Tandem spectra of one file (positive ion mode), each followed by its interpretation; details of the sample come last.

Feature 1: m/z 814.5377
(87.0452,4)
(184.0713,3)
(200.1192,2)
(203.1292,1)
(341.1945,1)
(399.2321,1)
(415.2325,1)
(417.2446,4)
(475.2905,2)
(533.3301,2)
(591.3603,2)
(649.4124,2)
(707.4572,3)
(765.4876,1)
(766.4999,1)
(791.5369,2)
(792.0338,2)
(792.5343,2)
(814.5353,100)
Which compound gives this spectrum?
Composition C47H77NO8P+; not identified further. This scan alone may not settle the call. Retention time: 640 s.

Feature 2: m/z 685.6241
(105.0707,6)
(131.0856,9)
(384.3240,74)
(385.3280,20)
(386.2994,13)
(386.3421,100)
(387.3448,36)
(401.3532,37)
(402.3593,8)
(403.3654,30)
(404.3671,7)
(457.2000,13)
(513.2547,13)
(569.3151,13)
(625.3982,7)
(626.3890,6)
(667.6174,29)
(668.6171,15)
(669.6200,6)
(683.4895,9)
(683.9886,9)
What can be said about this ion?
Tentative formulas, best first: C44H81N2O3+ (score 0.64, explains 40%). If right, neutral C44H80N2O3, [M+H]+. If C44H81N2O3+: peaks explained: 401.3532 C26H45N2O+, 386.3421 C26H44NO+, 384.3240 C26H42NO+, 131.0856 C10H11+. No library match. Retention time: 667 s.

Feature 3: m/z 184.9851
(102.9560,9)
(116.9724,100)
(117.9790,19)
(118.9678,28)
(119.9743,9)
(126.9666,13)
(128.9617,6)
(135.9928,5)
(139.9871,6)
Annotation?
Reads as inorganic or metal-containing ion. (p = 0.80). Retention time: 675 s.

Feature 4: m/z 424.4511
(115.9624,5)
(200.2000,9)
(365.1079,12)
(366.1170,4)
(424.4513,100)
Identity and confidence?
Ion formula probably C28H58NO+. Retention time: 687 s.

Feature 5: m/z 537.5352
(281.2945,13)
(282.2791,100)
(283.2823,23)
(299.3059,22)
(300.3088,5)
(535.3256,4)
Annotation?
Tentatively N-[2-(hexadecanoylamino)ethyl]hexadecanamide, CCCCCCCCCCCCCCCC(=O)NCCNC(=O)CCCCCCCCCCCCCCC or a related isomer (C34H68N2O2, [M+H]+). (p = 0.68). Retention time: 719 s.
Assigned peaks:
- 299.3059 C18H39N2O+
- 282.2791 C18H36NO+
- 281.2945 C18H37N2+
Ranked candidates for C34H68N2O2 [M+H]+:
- N-[2-(hexadecanoylamino)ethyl]hexadecanamide, CCCCCCCCCCCCCCCC(=O)NCCNC(=O)CCCCCCCCCCCCCCC 68%
- other 32%

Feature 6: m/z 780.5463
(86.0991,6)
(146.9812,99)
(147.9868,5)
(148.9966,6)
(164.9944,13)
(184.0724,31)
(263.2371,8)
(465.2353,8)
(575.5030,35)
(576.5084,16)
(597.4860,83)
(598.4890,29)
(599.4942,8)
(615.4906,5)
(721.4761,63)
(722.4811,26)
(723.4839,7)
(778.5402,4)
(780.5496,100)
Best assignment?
A weak lead: PC 34:2, C42H80NO8P, [M+Na]+. (p = 0.61). Retention time: 724 s.
Assigned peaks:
- 780.5496 C42H80NNaO8P+ (precursor)
- 721.4761 C39H71NaO8P+ loss of C3H9N
- 615.4906 C39H68O3P+
- 575.5030 C37H67O4+
- 465.2353 C23H39NaO6P+
- 263.2371 C18H31O+
- 148.9966 C2H7NaO4P+
- 146.9812 C2H5NaO4P+

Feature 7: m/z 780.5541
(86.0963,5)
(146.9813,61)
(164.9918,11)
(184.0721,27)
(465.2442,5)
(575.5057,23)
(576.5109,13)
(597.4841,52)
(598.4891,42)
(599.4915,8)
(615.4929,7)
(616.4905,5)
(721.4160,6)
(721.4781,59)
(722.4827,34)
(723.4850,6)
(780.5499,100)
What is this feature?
A weak lead: PC 34:2, C42H80NO8P, [M+Na]+. (p = 0.60). Retention time: 726 s.
Assigned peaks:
- 780.5499 C42H80NNaO8P+ (precursor)
- 722.4827 C39H72NaO8P+•
- 721.4781 C39H71NaO8P+ loss of C3H9N
- 615.4929 C37H68NaO5+
- 575.5057 C40H65NO+•
- 164.9918 C2H7NaO5P+
- 146.9813 C2H5NaO4P+
- 86.0963 C5H12N+

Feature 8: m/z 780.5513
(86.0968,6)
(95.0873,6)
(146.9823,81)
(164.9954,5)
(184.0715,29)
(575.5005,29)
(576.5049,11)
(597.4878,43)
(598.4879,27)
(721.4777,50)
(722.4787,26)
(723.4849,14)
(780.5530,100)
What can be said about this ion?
A weak lead: PC 34:2, C42H80NO8P, [M+Na]+. (p = 0.61). Retention time: 755 s.
Assigned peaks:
- 780.5530 C42H80NNaO8P+ (precursor)
- 721.4777 C39H71NaO8P+ loss of C3H9N
- 597.4878 C39H65O4+
- 146.9823 C2H5NaO4P+
- 86.0968 C5H12N+

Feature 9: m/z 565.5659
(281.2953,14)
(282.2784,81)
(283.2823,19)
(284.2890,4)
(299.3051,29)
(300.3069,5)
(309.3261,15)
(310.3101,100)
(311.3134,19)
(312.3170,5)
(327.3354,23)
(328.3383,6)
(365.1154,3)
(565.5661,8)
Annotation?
Tentatively N-[2-(hexadecanoylamino)ethyl]octadecanamide, CCCCCCCCCCCCCCCCCC(=O)NCCNC(=O)CCCCCCCCCCCCCCC or a related isomer (C36H72N2O2, [M+H]+). (p = 0.63). Retention time: 787 s.
Assigned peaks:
- 565.5661 C36H73N2O2+ (precursor)
- 327.3354 C20H43N2O+
- 310.3101 C20H40NO+
- 309.3261 C20H41N2+
- 299.3051 C18H39N2O+
- 282.2784 C18H36NO+
- 281.2953 C18H37N2+
Ranked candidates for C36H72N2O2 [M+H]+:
- N-[2-(hexadecanoylamino)ethyl]octadecanamide, CCCCCCCCCCCCCCCCCC(=O)NCCNC(=O)CCCCCCCCCCCCCCC 63%
- other 37%

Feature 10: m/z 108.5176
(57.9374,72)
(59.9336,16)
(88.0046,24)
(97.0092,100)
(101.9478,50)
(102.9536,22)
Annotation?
Reads as inorganic or metal-containing ion. This scan alone may not settle the call. (p = 0.78). Retention time: 793 s.

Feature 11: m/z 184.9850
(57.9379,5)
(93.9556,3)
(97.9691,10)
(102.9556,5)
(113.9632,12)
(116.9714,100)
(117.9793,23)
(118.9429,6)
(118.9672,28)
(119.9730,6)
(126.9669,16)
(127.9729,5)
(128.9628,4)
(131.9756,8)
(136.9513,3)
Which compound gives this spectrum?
Reads as inorganic or metal-containing ion. (p = 0.80). Retention time: 794 s.

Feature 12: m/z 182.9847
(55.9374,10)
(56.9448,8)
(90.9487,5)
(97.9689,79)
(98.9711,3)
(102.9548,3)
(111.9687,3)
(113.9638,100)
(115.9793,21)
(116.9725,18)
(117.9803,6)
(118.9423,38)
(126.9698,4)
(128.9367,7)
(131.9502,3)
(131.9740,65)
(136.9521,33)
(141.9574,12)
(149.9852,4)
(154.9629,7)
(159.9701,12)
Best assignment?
Reads as inorganic or metal-containing ion. (p = 0.80). Retention time: 806 s.

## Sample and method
Source given for the study: food metagenome
MS platform: maXis
Study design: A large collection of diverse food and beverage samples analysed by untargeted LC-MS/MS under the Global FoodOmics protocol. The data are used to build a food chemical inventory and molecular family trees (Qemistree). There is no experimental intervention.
Method: dilution 1x
Material: carrot, raw
Data set: GFOP - subsets - Qemistree
